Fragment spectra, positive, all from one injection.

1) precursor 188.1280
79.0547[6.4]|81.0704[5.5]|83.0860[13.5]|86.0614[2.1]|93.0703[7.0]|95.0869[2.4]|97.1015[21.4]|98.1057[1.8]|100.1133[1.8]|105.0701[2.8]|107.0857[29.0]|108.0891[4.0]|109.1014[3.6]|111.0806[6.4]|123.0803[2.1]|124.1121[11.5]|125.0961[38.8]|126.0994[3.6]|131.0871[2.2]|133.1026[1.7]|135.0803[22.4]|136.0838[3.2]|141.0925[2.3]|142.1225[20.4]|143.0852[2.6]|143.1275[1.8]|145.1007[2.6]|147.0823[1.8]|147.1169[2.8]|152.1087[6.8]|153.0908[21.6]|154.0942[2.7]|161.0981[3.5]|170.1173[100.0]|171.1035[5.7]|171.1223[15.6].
Neutral losses: H2O to 170.1173, H2O + NH3 to 153.0908, CH2O2 to 142.1225, CH2O2 + H2O to 124.1121. Fragment formulas: 170.1173 C9H16NO2+, 107.0857 C8H11+. Tentatively 9-amino-9-oxononanoic acid, NC(=O)CCCCCCCC(=O)O (C9H17NO3, [M+H]+). Class: Fatty Acyls. (p = 0.52). Observed at 2.3 min.
Possible structures for C9H17NO3 [M+H]+ (probability): 9-amino-9-oxononanoic acid, NC(=O)CCCCCCCC(=O)O, p=0.52; 8-amino-7-oxononanoic acid, CC(N)C(=O)CCCCCC(=O)O, p=0.07; 8-amino-2-methyl-8-oxooctanoic acid, CC(CCCCCC(N)=O)C(=O)O, p=0.05; other, p=0.36

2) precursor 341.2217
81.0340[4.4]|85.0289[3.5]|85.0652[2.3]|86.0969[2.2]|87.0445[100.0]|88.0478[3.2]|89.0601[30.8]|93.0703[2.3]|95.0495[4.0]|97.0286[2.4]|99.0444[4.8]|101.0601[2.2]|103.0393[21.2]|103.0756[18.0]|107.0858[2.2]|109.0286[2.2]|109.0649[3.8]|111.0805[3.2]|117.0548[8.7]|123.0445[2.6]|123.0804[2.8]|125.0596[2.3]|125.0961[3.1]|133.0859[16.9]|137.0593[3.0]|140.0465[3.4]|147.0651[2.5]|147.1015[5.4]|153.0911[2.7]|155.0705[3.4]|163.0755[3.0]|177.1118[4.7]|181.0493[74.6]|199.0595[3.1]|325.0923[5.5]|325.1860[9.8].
Low-mass fragments fit 103.0393 C4H7O3+, 89.0601 C4H9O2+, 87.0445 C4H7O2+. Commonly read as 89.0601 (polyethylene glycol unit), though other structures fit. Observed at 2.3 min.

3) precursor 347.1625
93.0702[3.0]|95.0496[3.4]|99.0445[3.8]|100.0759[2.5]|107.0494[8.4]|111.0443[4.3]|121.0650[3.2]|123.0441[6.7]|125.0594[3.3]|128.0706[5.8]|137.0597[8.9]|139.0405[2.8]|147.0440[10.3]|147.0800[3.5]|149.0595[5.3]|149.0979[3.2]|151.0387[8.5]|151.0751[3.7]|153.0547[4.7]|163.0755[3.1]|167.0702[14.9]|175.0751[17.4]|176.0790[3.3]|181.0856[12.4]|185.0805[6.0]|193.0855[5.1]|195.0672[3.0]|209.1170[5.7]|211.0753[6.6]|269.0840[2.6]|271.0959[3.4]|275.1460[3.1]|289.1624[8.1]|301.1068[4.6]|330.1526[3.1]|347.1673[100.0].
Low-mass fragments fit 153.0547 C8H9O3+, 111.0443 C6H7O2+, 107.0494 C7H7O+. Ranked ion formulas (unconfirmed): C15H27N2O5S+ 0.35. Observed at 2.3 min.

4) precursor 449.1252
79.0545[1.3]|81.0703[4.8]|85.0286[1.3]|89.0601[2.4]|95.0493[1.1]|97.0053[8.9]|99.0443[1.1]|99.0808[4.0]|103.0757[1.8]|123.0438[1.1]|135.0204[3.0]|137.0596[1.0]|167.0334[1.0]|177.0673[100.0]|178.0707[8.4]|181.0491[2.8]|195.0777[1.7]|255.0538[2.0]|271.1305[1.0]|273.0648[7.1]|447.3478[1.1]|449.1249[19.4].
Fragments: 177.0673 C7H14O3P+, 97.0053 CH6O3P+. Tentatively CCC1(COP(C)(=O)OCC2(CC)COP(C)(=O)OC2)COP(C)(=O)OC1 (C15H31O9P3, [M+H]+). Class: Organic phosphonic acids and derivatives. (p = 0.67). Observed at 2.4 min.
Possible structures for C15H31O9P3 [M+H]+ (probability): CCC1(COP(C)(=O)OCC2(CC)COP(C)(=O)OC2)COP(C)(=O)OC1, p=0.67; other, p=0.33

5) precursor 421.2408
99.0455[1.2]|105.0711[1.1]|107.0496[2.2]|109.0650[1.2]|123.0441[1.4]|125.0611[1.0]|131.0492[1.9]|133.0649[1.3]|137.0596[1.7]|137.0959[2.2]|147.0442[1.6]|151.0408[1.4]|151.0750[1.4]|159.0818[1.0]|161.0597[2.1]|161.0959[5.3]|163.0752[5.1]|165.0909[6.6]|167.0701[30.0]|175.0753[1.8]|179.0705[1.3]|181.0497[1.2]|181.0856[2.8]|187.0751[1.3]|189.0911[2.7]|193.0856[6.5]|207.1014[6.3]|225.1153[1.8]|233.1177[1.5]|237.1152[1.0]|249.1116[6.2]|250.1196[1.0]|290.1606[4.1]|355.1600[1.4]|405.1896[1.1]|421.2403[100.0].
Ion C18H38NaO9+, likely [M+Na]+ of C18H38O9; structure open. Class: Organooxygen compounds. Another ion of the same compound would help confirm this. (p = 0.87). Observed at 2.5 min.

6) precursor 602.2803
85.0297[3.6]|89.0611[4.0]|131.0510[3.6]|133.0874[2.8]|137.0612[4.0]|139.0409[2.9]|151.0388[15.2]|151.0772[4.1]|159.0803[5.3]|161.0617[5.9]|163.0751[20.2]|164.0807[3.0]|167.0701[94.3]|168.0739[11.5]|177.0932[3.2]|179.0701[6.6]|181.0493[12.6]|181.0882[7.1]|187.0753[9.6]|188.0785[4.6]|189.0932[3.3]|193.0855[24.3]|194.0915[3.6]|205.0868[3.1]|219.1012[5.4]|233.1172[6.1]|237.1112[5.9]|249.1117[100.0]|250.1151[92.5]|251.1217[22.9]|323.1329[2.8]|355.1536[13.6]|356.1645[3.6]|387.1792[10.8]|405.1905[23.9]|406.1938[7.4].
Peaks explained: 249.1117 C14H17O4+, 167.0701 C9H11O3+. [M+NH4]+ of C28H40O13; a weak lead is COc1cc(CC(CO)C(COC2OC(CO)C(O)C(O)C2O)Cc2cc(OC)c(O)c(OC)c2)cc(OC)c1O or something close to it. Class: Lignan glycosides. (p = 0.51). Observed at 2.5 min.
Possible structures for C28H40O13 [M+NH4]+ (probability): COc1cc(CC(CO)C(COC2OC(CO)C(O)C(O)C2O)Cc2cc(OC)c(O)c(OC)c2)cc(OC)c1O, p=0.28; COCC(Cc1cc(OC)c(O)c(OC)c1)C(COC1OC(CO)C(O)C(O)C1O)Cc1cc(O)c(O)c(OC)c1, p=0.03; other, p=0.69

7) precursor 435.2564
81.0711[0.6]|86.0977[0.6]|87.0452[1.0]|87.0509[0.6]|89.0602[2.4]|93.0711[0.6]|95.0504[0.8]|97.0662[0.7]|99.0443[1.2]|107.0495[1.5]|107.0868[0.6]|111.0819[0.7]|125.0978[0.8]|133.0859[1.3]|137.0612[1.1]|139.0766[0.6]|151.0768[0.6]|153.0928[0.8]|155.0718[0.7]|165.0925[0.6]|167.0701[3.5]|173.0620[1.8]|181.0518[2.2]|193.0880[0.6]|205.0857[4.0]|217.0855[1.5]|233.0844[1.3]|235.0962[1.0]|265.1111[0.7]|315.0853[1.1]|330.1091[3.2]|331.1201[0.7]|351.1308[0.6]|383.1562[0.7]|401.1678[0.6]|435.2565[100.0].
Low-mass fragments fit 107.0495 C7H7O+, 99.0443 C5H7O2+, 89.0602 C4H9O2+. Commonly read as 89.0602 (polyethylene glycol unit), though other structures fit. Observed at 2.7 min.

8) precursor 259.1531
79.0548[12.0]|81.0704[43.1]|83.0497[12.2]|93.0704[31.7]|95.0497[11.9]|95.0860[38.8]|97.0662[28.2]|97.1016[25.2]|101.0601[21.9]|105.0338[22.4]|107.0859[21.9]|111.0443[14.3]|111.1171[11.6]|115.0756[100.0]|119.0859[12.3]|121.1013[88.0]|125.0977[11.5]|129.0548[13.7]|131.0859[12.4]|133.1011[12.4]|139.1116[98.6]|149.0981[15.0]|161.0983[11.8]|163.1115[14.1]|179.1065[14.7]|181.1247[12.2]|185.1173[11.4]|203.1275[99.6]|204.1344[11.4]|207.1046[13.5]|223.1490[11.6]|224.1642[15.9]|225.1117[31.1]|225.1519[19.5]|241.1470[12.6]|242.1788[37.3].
Neutral losses: C6H10O5 to 97.1016. Ranked ion formulas (unconfirmed): C13H23O5+ 0.52. Top candidate: [M+H]+ of C13H22O5. If C13H23O5+: peaks explained: 203.1275 C10H19O4+, 139.1116 C9H15O+, 121.1013 C9H13+, 115.0756 C6H11O2+. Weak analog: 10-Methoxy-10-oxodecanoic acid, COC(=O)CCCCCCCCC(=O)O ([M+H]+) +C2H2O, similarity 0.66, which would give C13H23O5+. Observed at 3.0 min.

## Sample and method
Source given for the study: environmental samples
Instrument: Q Exactive
Sample: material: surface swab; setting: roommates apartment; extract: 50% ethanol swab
Data set: MS Human Habitat Group 4
Accession: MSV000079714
